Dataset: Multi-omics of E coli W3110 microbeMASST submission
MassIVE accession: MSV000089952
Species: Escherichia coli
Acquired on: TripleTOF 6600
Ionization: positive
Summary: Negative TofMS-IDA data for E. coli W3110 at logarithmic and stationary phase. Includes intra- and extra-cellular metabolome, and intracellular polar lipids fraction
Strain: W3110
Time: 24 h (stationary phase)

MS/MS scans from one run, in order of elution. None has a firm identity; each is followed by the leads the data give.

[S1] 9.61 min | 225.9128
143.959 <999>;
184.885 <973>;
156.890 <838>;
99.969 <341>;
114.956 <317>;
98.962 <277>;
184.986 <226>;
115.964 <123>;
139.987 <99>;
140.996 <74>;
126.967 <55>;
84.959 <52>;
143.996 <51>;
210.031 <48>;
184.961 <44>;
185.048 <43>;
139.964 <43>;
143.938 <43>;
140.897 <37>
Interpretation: Reads as inorganic or metal-containing ion.

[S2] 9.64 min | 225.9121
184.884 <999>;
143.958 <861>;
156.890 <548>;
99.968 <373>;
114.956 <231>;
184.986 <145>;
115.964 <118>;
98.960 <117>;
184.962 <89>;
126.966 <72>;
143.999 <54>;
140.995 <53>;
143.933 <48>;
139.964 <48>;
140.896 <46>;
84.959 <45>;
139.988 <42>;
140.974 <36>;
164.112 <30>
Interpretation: Reads as inorganic or metal-containing ion.

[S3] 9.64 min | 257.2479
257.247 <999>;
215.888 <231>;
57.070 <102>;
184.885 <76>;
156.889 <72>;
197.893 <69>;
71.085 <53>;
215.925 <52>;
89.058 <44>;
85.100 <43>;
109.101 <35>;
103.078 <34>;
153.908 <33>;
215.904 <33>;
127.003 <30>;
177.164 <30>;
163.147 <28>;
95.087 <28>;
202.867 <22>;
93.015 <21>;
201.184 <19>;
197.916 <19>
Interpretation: Ion formula C16H33O2+; adduct and structure open.

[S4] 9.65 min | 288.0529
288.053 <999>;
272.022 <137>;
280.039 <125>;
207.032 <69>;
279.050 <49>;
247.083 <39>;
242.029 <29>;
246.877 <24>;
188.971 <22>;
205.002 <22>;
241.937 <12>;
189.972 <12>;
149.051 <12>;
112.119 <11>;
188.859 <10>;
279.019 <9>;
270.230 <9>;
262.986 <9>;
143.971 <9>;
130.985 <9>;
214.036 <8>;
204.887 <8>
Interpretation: Ion formula probably C14H11ClN3O2+.

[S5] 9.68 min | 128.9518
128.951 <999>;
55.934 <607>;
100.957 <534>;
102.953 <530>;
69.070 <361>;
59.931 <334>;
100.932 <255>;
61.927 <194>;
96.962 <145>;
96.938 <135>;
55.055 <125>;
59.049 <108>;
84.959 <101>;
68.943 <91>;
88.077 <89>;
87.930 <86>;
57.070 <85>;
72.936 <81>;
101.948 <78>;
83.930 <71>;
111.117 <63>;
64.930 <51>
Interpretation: Losses from the precursor: CO to 100.957, CH3NO to 83.930.

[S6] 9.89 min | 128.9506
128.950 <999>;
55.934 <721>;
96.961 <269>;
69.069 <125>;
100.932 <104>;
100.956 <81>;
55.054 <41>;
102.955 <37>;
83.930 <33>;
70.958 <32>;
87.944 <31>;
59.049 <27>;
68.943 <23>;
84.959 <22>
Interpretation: Ion formula probably C2H3Cl2O2+.

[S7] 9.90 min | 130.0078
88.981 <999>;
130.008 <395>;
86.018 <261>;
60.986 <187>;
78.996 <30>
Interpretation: Reads as inorganic or metal-containing ion.

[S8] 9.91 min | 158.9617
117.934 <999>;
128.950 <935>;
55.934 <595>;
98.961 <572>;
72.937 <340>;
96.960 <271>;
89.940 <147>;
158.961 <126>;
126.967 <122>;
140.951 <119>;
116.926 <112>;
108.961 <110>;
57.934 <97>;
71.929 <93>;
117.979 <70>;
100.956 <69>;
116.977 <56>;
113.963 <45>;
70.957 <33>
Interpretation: Losses from the precursor: H2O to 140.951, CH2O to 128.950.
